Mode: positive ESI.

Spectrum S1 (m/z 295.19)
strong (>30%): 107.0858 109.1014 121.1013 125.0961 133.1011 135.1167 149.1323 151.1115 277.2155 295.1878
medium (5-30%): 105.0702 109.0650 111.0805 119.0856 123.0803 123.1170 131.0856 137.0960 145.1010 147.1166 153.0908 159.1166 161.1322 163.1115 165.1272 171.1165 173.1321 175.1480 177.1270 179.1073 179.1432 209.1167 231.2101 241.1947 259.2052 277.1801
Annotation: Fragments with one fitting formula: 173.1321 C13H17+, 165.1272 C11H17O+, 163.1115 C11H15O+, 161.1322 C12H17+, 159.1166 C12H15+, 151.1115 C10H15O+, 149.1323 C11H17+, 147.1166 C11H15+, 145.1010 C11H13+, 137.0960 C9H13O+, 135.1167 C10H15+, 133.1011 C10H13+, 131.0856 C10H11+, 125.0961 C8H13O+, 123.1170 C9H15+, 123.0803 C8H11O+, 119.0856 C9H11+, 111.0805 C7H11O+, 109.1014 C8H13+, 109.0650 C7H9O+, 107.0858 C8H11+, 105.0702 C8H9+. Formula: undetermined. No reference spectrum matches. RT 255 s.

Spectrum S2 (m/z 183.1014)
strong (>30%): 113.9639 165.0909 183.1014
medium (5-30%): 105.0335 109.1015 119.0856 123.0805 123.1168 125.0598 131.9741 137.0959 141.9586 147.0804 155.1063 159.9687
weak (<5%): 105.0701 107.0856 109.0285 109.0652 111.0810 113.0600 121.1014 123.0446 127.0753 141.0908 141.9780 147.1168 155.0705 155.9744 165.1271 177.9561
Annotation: Fragments with one fitting formula: 155.1063 C9H15O2+, 137.0959 C9H13O+, 125.0598 C7H9O2+, 123.1168 C9H15+, 123.0805 C8H11O+, 119.0856 C9H11+, 109.1015 C8H13+. Formula: undetermined. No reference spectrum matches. RT 249 s.

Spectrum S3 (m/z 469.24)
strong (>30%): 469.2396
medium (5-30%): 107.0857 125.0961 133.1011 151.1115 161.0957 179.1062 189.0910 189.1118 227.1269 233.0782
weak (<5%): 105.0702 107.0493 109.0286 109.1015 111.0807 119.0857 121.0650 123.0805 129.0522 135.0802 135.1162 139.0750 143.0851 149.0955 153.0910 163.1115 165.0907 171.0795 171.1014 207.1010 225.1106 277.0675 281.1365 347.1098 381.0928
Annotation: Fragments with one fitting formula: 171.1014 C9H15O3+, 163.1115 C11H15O+, 151.1115 C10H15O+, 143.0851 C11H11+, 135.1162 C10H15+, 135.0802 C9H11O+, 133.1011 C10H13+, 125.0961 C8H13O+, 123.0805 C8H11O+, 121.0650 C8H9O+, 119.0857 C9H11+, 111.0807 C7H11O+, 109.1015 C8H13+, 109.0286 C6H5O2+, 107.0857 C8H11+, 107.0493 C7H7O+, 105.0702 C8H9+. Formula: undetermined. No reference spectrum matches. RT 251 s.

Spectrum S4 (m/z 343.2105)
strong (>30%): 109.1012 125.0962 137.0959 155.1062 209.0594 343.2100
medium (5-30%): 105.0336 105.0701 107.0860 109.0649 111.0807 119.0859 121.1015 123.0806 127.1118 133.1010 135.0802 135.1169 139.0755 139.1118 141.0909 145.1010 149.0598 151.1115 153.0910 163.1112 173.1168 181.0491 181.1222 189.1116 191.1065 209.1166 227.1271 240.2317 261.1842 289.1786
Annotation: Fragments with one fitting formula: 151.1115 C10H15O+, 145.1010 C11H13+, 141.0909 C8H13O2+, 139.1118 C9H15O+, 137.0959 C9H13O+, 135.1169 C10H15+, 135.0802 C9H11O+, 133.1010 C10H13+, 127.1118 C8H15O+, 125.0962 C8H13O+, 123.0806 C8H11O+, 119.0859 C9H11+, 111.0807 C7H11O+, 109.1012 C8H13+, 109.0649 C7H9O+, 107.0860 C8H11+, 105.0701 C8H9+. Formula: undetermined. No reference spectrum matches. RT 250 s.

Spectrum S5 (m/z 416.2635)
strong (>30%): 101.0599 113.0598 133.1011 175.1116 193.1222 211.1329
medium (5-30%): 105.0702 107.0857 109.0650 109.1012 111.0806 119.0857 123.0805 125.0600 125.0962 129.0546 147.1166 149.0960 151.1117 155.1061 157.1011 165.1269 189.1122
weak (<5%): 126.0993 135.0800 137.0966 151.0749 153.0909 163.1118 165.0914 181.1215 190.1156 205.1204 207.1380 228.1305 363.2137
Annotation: Fragments with one fitting formula: 157.1011 C12H13+, 151.1117 C10H15O+, 149.0960 C10H13O+, 147.1166 C11H15+, 133.1011 C10H13+, 129.0546 C6H9O3+, 125.0962 C8H13O+, 125.0600 C7H9O2+, 123.0805 C8H11O+, 119.0857 C9H11+, 113.0598 C6H9O2+, 111.0806 C7H11O+, 109.1012 C8H13+, 109.0650 C7H9O+, 107.0857 C8H11+, 105.0702 C8H9+, 101.0599 C5H9O2+. Formula: undetermined. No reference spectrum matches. RT 252 s.

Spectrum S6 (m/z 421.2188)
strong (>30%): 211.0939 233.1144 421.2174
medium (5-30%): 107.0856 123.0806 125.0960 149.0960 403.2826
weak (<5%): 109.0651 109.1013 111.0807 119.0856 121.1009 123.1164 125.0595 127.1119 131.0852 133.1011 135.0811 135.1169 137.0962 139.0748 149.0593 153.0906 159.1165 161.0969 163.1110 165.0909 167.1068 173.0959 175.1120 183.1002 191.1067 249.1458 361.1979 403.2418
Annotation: Fragments with one fitting formula: 149.0960 C10H13O+, 125.0960 C8H13O+, 123.0806 C8H11O+, 107.0856 C8H11+. Formula: undetermined. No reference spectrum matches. RT 252 s.

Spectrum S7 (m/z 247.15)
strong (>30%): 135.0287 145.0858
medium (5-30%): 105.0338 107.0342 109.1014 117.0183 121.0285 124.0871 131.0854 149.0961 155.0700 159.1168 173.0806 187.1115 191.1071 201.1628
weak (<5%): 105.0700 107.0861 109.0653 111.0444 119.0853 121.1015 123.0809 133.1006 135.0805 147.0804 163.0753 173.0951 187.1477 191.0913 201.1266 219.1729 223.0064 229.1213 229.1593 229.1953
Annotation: Fragments with one fitting formula: 159.1168 C12H15+, 131.0854 C10H11+, 109.1014 C8H13+. Formula: undetermined. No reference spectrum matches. RT 254 s.

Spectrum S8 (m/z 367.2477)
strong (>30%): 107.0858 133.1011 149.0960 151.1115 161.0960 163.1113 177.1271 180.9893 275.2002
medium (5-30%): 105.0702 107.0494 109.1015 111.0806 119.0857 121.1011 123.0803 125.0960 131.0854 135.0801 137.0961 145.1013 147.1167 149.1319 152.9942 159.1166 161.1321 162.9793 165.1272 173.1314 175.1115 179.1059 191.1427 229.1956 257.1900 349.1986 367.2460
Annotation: Fragments with one fitting formula: 165.1272 C11H17O+, 161.1321 C12H17+, 159.1166 C12H15+, 151.1115 C10H15O+, 149.1319 C11H17+, 149.0960 C10H13O+, 147.1167 C11H15+, 145.1013 C11H13+, 137.0961 C9H13O+, 133.1011 C10H13+, 131.0854 C10H11+, 125.0960 C8H13O+, 123.0803 C8H11O+, 119.0857 C9H11+, 111.0806 C7H11O+, 109.1015 C8H13+, 107.0858 C8H11+, 107.0494 C7H7O+, 105.0702 C8H9+. Formula: undetermined. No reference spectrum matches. RT 252 s.

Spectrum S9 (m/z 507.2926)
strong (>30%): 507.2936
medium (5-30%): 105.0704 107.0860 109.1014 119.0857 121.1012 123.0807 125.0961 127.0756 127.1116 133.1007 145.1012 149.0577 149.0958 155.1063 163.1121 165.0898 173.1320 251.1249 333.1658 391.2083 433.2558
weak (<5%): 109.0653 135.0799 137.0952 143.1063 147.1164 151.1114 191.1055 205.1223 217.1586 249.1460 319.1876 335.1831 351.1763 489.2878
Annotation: Fragments with one fitting formula: 173.1320 C13H17+, 163.1121 C11H15O+, 151.1114 C10H15O+, 149.0958 C10H13O+, 147.1164 C11H15+, 145.1012 C11H13+, 143.1063 C8H15O2+, 133.1007 C10H13+, 127.1116 C8H15O+, 127.0756 C7H11O2+, 125.0961 C8H13O+, 123.0807 C8H11O+, 119.0857 C9H11+, 109.1014 C8H13+, 109.0653 C7H9O+, 107.0860 C8H11+, 105.0704 C8H9+. Formula: undetermined. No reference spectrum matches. RT 251 s.

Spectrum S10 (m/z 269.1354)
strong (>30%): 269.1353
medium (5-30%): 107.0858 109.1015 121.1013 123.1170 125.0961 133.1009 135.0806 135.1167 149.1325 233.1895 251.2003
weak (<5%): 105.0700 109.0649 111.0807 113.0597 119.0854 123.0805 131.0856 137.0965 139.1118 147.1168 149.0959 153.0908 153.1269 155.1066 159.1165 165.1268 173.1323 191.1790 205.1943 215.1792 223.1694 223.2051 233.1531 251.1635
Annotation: Fragments with one fitting formula: 159.1165 C12H15+, 155.1066 C9H15O2+, 139.1118 C9H15O+, 133.1009 C10H13+, 131.0856 C10H11+, 125.0961 C8H13O+, 123.1170 C9H15+, 119.0854 C9H11+, 113.0597 C6H9O2+, 111.0807 C7H11O+, 109.1015 C8H13+, 107.0858 C8H11+, 105.0700 C8H9+. Formula: undetermined. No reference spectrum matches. RT 253 s.

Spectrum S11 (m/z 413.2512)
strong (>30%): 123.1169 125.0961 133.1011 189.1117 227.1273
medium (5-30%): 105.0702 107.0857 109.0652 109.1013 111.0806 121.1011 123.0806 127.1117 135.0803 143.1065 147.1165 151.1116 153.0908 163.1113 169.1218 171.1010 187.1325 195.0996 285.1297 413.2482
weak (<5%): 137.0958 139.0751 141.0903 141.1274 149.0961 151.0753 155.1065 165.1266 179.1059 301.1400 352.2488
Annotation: Fragments with one fitting formula: 151.1116 C10H15O+, 147.1165 C11H15+, 143.1065 C8H15O2+, 135.0803 C9H11O+, 133.1011 C10H13+, 127.1117 C8H15O+, 125.0961 C8H13O+, 123.1169 C9H15+, 123.0806 C8H11O+, 111.0806 C7H11O+, 109.1013 C8H13+, 109.0652 C7H9O+, 107.0857 C8H11+, 105.0702 C8H9+. Formula: undetermined. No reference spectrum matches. RT 255 s.

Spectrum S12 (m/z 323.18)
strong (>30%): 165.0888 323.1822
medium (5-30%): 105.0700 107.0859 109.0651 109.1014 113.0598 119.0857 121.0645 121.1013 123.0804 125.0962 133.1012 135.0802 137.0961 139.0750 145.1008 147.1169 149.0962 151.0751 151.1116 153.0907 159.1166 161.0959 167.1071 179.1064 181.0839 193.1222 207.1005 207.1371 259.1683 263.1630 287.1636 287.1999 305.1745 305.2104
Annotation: Fragments with one fitting formula: 167.1071 C10H15O2+, 159.1166 C12H15+, 151.1116 C10H15O+, 149.0962 C10H13O+, 147.1169 C11H15+, 145.1008 C11H13+, 137.0961 C9H13O+, 135.0802 C9H11O+, 133.1012 C10H13+, 125.0962 C8H13O+, 123.0804 C8H11O+, 121.0645 C8H9O+, 119.0857 C9H11+, 113.0598 C6H9O2+, 109.1014 C8H13+, 109.0651 C7H9O+, 107.0859 C8H11+, 105.0700 C8H9+. Formula: undetermined. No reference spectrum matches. RT 255 s.

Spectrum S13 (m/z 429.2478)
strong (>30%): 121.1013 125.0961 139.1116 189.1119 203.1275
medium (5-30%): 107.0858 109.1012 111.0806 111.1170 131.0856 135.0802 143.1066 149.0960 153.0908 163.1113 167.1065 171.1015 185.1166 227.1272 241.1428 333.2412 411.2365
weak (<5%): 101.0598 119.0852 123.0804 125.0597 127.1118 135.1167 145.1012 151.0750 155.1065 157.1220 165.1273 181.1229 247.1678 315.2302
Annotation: Fragments with one fitting formula: 171.1015 C9H15O3+, 149.0960 C10H13O+, 143.1066 C8H15O2+, 139.1116 C9H15O+, 135.0802 C9H11O+, 131.0856 C10H11+, 125.0961 C8H13O+, 111.1170 C8H15+, 111.0806 C7H11O+, 109.1012 C8H13+, 107.0858 C8H11+. Formula: undetermined. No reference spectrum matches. RT 252 s.

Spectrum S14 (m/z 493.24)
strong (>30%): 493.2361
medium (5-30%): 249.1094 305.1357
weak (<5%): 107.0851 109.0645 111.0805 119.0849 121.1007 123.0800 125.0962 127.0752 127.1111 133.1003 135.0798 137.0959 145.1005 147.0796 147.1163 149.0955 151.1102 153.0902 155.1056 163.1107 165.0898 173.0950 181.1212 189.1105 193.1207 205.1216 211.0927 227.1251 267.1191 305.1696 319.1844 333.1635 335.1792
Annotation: Fragments with one fitting formula: 145.1005 C11H13+, 125.0962 C8H13O+, 119.0849 C9H11+, 107.0851 C8H11+. Formula: undetermined. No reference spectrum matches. RT 255 s.

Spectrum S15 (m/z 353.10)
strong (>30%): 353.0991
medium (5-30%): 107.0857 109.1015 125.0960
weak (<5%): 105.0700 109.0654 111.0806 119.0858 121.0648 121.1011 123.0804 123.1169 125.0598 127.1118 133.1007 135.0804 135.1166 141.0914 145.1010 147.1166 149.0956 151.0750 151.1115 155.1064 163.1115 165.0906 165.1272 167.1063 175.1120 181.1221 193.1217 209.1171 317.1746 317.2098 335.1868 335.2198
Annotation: Fragments with one fitting formula: 165.1272 C11H17O+, 163.1115 C11H15O+, 155.1064 C9H15O2+, 151.1115 C10H15O+, 147.1166 C11H15+, 145.1010 C11H13+, 141.0914 C8H13O2+, 135.1166 C10H15+, 135.0804 C9H11O+, 133.1007 C10H13+, 127.1118 C8H15O+, 125.0960 C8H13O+, 125.0598 C7H9O2+, 123.1169 C9H15+, 123.0804 C8H11O+, 121.0648 C8H9O+, 119.0858 C9H11+, 111.0806 C7H11O+, 109.1015 C8H13+, 109.0654 C7H9O+, 107.0857 C8H11+, 105.0700 C8H9+. Formula: undetermined. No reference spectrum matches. RT 254 s.

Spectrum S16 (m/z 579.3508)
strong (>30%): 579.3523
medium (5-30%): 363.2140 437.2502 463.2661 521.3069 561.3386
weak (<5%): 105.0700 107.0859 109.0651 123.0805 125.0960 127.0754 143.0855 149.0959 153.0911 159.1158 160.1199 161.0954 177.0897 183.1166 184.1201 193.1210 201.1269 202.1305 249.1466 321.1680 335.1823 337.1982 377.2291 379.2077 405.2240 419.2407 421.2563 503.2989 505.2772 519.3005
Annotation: Fragments with one fitting formula: 149.0959 C10H13O+, 143.0855 C11H11+, 127.0754 C7H11O2+, 125.0960 C8H13O+, 123.0805 C8H11O+, 109.0651 C7H9O+, 107.0859 C8H11+, 105.0700 C8H9+. Formula: undetermined. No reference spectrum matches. RT 253 s.

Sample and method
Listed for the study as a whole: Homo sapiens, Felis catus
Acquired on: qExactive
Preparation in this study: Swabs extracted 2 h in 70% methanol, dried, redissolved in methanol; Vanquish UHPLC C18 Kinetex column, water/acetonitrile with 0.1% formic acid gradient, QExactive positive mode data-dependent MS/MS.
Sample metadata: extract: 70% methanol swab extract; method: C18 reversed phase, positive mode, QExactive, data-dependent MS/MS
Data set: Fermentation Festival Samples GNPS
MassIVE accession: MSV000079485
